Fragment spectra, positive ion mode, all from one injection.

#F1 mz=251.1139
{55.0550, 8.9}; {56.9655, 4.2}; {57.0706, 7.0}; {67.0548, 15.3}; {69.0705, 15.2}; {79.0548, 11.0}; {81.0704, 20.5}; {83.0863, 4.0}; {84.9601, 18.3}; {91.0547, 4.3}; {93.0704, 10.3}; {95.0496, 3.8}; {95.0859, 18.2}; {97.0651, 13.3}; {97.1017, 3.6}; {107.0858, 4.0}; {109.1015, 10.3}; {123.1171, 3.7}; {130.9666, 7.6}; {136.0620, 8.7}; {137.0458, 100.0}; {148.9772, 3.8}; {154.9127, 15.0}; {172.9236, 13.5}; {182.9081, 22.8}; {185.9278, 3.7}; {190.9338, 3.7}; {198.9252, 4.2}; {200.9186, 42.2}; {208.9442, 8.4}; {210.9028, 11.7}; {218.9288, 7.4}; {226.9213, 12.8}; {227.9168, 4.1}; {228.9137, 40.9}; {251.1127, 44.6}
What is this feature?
Tentative composition C11H15N4O3+. This scan alone may not settle the call. Confidence 0.72. Elutes at 112 s.
Peak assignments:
  55.0550 = C4H7+
  57.0706 = C4H9+
  67.0548 = C5H7+
  69.0705 = C5H9+
  79.0548 = C6H7+
  81.0704 = C6H9+
  83.0863 = C6H11+
  91.0547 = C7H7+
  93.0704 = C7H9+
  95.0859 = C7H11+
  97.0651 = C6H9O+
  107.0858 = C8H11+
  109.1015 = C8H13+
  137.0458 = C5H5N4O+
  251.1127 = C11H15N4O3+ (precursor)

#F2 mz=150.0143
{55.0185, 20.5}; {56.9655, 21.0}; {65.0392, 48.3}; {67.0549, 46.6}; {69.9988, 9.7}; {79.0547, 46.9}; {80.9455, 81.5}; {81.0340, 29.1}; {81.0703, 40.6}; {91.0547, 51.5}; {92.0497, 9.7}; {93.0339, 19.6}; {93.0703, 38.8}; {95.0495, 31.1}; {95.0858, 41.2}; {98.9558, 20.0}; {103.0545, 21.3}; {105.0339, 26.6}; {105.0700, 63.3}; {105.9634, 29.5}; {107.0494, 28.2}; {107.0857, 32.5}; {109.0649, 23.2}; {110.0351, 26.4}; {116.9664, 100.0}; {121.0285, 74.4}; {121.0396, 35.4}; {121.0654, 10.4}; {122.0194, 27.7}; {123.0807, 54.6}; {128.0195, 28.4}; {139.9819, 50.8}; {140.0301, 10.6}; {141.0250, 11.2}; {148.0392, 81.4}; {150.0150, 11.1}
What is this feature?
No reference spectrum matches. Formula: undetermined. Mass differences fit CO to 122.0194. Elutes at 117 s.

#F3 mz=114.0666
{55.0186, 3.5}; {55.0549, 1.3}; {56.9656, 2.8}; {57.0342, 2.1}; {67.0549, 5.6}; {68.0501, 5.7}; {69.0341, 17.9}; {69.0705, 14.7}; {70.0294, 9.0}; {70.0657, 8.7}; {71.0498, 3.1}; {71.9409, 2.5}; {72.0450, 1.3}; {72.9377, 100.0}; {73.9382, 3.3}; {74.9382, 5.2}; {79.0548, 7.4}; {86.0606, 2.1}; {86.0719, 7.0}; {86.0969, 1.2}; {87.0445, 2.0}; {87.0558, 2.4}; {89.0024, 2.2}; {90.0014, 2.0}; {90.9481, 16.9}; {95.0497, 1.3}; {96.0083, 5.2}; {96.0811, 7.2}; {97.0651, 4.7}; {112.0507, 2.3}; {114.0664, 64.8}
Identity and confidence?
Tentative composition C4H8N3O+. Elutes at 115 s.

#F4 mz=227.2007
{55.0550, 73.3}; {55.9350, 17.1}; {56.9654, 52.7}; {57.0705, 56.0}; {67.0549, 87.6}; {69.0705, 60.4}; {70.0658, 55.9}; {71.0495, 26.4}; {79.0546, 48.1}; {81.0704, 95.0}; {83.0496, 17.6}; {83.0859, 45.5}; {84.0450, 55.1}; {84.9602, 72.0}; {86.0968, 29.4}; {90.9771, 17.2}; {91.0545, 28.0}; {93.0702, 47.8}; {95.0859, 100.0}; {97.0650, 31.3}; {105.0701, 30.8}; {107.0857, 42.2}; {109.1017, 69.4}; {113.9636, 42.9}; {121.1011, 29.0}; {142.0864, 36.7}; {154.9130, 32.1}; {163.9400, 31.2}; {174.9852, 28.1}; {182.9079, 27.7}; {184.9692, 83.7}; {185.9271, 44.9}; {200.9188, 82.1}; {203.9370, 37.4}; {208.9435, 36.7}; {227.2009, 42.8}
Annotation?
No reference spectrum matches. Formula: undetermined. Fragments with one fitting formula: 109.1017 C8H13+, 97.0650 C6H9O+, 95.0859 C7H11+, 83.0859 C6H11+, 83.0496 C5H7O+, 81.0704 C6H9+, 71.0495 C4H7O+, 69.0705 C5H9+, 67.0549 C5H7+, 57.0705 C4H9+, 55.0550 C4H7+. Elutes at 115 s.

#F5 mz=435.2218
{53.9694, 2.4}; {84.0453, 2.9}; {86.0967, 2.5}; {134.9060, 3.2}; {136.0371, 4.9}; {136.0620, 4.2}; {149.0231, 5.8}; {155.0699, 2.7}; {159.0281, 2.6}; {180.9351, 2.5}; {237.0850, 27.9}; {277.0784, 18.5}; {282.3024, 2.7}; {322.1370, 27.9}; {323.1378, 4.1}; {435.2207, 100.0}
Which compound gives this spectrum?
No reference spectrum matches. Formula: undetermined. Fragments with one fitting formula: 136.0620 C5H6N5+, 86.0967 C5H12N+, 84.0453 C4H6NO+. Elutes at 113 s.

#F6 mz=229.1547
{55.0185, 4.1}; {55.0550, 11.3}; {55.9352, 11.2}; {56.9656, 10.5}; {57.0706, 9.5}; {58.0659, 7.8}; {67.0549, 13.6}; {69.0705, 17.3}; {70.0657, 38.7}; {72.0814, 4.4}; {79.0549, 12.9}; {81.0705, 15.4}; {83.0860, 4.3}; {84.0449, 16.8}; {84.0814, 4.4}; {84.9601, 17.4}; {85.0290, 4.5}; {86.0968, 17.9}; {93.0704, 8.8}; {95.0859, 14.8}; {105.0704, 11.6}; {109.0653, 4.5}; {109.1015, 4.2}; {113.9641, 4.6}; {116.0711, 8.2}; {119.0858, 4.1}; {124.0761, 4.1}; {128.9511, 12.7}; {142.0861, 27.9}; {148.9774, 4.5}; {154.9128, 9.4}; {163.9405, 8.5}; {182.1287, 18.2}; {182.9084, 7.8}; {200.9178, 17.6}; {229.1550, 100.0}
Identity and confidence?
Tentative composition C11H21N2O3+. Confidence 0.75. Elutes at 117 s.
Peak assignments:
  55.0185 = C3H3O+
  55.0550 = C4H7+
  57.0706 = C4H9+
  58.0659 = C3H8N+
  67.0549 = C5H7+
  69.0705 = C5H9+
  70.0657 = C4H8N+
  72.0814 = C4H10N+
  79.0549 = C6H7+
  81.0705 = C6H9+
  83.0860 = C6H11+
  84.0449 = C4H6NO+
  84.0814 = C5H10N+
  85.0290 = C4H5O2+
  86.0968 = C5H12N+
  93.0704 = C7H9+
  95.0859 = C7H11+
  105.0704 = C8H9+
  109.0653 = C7H9O+
  109.1015 = C8H13+
  116.0711 = C5H10NO2+
  119.0858 = C9H11+
  124.0761 = C7H10NO+
  142.0861 = C7H12NO2+ (loss of C4H9NO)
  229.1550 = C11H21N2O3+ (precursor)

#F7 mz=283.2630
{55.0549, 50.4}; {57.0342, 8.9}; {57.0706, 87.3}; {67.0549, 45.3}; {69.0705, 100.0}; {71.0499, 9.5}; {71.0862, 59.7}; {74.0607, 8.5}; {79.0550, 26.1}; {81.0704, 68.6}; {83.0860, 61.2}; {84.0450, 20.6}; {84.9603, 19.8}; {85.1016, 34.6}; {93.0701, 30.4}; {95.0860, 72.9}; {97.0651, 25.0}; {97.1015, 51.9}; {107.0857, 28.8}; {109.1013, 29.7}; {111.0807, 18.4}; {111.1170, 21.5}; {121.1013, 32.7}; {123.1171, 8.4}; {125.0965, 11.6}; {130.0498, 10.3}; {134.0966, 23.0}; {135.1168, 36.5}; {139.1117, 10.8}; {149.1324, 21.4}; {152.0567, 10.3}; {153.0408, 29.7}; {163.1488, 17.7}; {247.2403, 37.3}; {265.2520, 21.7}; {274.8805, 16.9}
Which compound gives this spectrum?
C18H35O2+; most likely C18H34O2 as [M+H]+. No structure assigned. Likely class: Fatty Acyls. Confidence 0.82. Elutes at 114 s.
Peak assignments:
  55.0549 = C4H7+
  57.0342 = C3H5O+
  57.0706 = C4H9+
  67.0549 = C5H7+
  69.0705 = C5H9+
  71.0499 = C4H7O+
  71.0862 = C5H11+
  79.0550 = C6H7+
  81.0704 = C6H9+
  83.0860 = C6H11+
  85.1016 = C6H13+
  93.0701 = C7H9+
  95.0860 = C7H11+
  97.0651 = C6H9O+
  97.1015 = C7H13+
  107.0857 = C8H11+
  109.1013 = C8H13+
  111.0807 = C7H11O+
  111.1170 = C8H15+
  121.1013 = C9H13+
  123.1171 = C9H15+
  125.0965 = C8H13O+
  135.1168 = C10H15+
  139.1117 = C9H15O+
  149.1324 = C11H17+

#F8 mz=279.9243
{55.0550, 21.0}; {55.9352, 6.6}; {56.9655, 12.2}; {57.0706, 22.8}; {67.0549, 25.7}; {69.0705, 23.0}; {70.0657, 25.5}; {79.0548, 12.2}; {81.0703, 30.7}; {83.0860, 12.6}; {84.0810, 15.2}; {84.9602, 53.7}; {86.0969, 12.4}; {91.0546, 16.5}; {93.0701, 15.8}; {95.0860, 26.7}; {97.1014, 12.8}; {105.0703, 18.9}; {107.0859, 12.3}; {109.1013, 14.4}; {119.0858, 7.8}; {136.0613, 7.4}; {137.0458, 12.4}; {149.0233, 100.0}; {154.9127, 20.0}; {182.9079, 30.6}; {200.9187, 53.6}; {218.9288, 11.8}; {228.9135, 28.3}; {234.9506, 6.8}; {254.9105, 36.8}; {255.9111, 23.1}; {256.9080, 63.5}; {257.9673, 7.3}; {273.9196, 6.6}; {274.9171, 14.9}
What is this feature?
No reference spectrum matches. Formula: undetermined. Fragments with one fitting formula: 79.0548 C6H7+, 70.0657 C4H8N+, 69.0705 C5H9+, 67.0549 C5H7+, 57.0706 C4H9+, 55.0550 C4H7+. Elutes at 118 s.

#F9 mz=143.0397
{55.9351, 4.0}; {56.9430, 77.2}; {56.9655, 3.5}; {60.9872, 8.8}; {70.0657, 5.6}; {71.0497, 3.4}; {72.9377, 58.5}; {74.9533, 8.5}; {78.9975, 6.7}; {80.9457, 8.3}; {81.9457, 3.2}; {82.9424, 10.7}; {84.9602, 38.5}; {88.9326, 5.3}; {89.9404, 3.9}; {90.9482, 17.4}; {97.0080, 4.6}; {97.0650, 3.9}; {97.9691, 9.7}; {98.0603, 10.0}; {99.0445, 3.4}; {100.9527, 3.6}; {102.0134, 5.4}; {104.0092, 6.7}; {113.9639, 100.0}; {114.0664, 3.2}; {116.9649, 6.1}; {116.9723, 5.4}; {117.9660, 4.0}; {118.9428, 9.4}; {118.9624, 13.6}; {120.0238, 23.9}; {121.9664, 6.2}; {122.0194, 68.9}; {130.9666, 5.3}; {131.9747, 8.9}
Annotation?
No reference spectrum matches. Formula: undetermined. Fragments with one fitting formula: 98.0603 C5H8NO+, 70.0657 C4H8N+. Elutes at 116 s.

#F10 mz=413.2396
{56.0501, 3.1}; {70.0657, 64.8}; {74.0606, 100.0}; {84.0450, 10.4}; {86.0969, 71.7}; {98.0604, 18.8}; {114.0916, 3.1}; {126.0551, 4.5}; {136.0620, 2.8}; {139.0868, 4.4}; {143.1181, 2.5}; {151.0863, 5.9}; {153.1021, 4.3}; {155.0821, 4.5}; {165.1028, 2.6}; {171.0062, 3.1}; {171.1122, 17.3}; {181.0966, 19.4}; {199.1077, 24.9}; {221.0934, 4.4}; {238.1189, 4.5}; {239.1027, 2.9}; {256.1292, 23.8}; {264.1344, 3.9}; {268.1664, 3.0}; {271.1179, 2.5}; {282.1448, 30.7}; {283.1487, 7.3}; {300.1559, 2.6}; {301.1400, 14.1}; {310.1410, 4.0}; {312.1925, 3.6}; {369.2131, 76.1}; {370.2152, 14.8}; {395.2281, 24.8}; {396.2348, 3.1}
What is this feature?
Tentative composition C19H33N4O6+. Confidence 0.59. Elutes at 113 s.
Peak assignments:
  70.0657 = C4H8N+
  74.0606 = C3H8NO+
  84.0450 = C4H6NO+
  86.0969 = C5H12N+
  98.0604 = C5H8NO+
  126.0551 = C6H8NO2+
  139.0868 = C7H11N2O+
  151.0863 = C8H11N2O+
  153.1021 = C8H13N2O+
  155.0821 = C7H11N2O2+
  199.1077 = C9H15N2O3+
  221.0934 = C11H13N2O3+
  238.1189 = C11H16N3O3+
  256.1292 = C11H18N3O4+
  282.1448 = C13H20N3O4+
  301.1400 = C13H21N2O6+
  310.1410 = C14H20N3O5+
  369.2131 = C17H29N4O5+ (loss of C2H4O)

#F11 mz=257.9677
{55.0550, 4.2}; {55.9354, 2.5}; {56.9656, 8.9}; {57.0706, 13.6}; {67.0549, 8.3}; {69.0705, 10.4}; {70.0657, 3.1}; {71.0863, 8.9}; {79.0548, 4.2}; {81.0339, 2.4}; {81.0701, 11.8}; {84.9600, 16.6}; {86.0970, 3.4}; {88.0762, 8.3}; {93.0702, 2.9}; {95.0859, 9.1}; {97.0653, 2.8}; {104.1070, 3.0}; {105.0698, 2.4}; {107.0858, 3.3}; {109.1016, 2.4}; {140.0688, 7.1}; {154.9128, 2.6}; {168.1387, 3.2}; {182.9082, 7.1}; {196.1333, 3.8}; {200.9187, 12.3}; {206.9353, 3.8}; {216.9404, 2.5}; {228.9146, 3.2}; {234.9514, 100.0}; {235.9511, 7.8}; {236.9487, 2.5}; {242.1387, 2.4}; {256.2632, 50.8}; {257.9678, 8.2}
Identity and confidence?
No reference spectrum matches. Formula: undetermined. Fragments with one fitting formula: 57.0706 C4H9+. Elutes at 113 s.

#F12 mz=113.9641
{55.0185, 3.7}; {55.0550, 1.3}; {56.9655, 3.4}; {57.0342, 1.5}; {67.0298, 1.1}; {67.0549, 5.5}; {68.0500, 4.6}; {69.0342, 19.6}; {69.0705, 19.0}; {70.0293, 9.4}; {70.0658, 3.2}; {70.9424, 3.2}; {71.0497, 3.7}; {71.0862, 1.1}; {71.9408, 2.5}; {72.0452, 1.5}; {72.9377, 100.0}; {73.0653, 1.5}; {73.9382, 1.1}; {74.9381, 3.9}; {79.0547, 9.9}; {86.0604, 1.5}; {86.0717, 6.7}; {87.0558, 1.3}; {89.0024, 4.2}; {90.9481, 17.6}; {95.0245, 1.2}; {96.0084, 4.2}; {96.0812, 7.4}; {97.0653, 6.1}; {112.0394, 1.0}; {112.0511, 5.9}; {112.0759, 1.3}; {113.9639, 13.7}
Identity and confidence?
Probably not a sample metabolite as such: iron adduct ion, FeC2H4NO+. This scan alone may not settle the call. Confidence 0.90. Elutes at 113 s.

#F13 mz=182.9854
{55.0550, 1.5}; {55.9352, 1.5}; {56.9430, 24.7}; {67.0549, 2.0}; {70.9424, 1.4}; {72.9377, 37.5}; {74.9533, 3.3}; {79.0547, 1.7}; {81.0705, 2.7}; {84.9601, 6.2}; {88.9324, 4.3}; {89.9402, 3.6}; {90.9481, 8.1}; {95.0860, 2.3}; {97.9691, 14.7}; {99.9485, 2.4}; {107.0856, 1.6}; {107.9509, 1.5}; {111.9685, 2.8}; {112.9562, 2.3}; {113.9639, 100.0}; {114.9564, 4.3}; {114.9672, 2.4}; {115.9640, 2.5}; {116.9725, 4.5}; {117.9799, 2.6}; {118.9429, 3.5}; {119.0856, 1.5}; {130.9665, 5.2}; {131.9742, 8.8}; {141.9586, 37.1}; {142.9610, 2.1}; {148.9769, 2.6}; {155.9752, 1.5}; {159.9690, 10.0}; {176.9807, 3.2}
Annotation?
Likely inorganic or metal-containing ion. Confidence 0.80. Elutes at 113 s.

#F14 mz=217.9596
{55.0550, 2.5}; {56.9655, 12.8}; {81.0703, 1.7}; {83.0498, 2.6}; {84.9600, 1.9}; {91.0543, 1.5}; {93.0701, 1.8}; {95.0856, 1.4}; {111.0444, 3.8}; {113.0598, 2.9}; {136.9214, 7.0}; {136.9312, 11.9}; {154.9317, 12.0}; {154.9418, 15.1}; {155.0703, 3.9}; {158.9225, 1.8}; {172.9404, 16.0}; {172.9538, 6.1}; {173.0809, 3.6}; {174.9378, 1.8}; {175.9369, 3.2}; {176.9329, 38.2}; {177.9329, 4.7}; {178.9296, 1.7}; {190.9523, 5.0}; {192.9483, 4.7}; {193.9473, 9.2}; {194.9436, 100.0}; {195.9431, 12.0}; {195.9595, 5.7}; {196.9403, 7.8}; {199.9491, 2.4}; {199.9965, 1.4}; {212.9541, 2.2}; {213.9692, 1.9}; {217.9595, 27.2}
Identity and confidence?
Likely inorganic or metal-containing ion. Confidence 0.80. Elutes at 116 s.

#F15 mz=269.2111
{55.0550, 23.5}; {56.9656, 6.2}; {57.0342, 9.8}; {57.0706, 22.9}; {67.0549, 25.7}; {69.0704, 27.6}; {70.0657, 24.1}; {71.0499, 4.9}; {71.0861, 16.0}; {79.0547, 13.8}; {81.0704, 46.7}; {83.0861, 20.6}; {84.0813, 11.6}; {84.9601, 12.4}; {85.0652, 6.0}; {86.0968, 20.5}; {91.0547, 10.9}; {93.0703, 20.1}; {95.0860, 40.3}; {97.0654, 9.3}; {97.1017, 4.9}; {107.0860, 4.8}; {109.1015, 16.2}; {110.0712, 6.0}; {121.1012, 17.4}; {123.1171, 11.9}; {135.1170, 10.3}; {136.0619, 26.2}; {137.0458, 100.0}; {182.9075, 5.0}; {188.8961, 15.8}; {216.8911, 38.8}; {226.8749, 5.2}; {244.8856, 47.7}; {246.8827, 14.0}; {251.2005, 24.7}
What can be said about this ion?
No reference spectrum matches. Formula: undetermined. Mass differences fit H2O to 251.2005. Fragments with one fitting formula: 135.1170 C10H15+, 123.1171 C9H15+, 121.1012 C9H13+, 109.1015 C8H13+, 97.0654 C6H9O+, 95.0860 C7H11+, 93.0703 C7H9+, 85.0652 C5H9O+, 83.0861 C6H11+, 81.0704 C6H9+, 79.0547 C6H7+, 71.0861 C5H11+, 69.0704 C5H9+, 67.0549 C5H7+, 57.0706 C4H9+, 57.0342 C3H5O+, 55.0550 C4H7+. Elutes at 118 s.

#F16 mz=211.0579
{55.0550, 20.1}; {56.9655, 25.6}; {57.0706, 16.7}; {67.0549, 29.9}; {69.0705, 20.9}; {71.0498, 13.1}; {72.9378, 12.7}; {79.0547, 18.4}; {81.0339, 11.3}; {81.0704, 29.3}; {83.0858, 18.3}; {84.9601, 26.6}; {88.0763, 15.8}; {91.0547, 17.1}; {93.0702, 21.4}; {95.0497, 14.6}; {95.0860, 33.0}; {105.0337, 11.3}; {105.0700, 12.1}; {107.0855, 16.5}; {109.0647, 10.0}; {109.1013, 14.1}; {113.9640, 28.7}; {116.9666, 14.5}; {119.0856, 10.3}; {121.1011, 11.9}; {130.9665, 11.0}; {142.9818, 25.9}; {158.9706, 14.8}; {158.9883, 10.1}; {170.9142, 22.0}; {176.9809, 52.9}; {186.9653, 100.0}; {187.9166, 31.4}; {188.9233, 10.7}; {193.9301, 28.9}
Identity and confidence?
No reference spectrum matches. Formula: undetermined. Fragments with one fitting formula: 95.0497 C6H7O+, 83.0858 C6H11+, 81.0704 C6H9+, 81.0339 C5H5O+, 79.0547 C6H7+, 71.0498 C4H7O+, 69.0705 C5H9+, 67.0549 C5H7+, 57.0706 C4H9+, 55.0550 C4H7+. Elutes at 114 s.

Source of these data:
Sample origin: Mus musculus
MS platform: Q Exactive
This injection: extract: methanol-water (1:1); material: heart slices; method: C8 column, positive mode, Q Exactive; latitude and longitude as deposited: 35.19 N, 97.44 W
Dataset: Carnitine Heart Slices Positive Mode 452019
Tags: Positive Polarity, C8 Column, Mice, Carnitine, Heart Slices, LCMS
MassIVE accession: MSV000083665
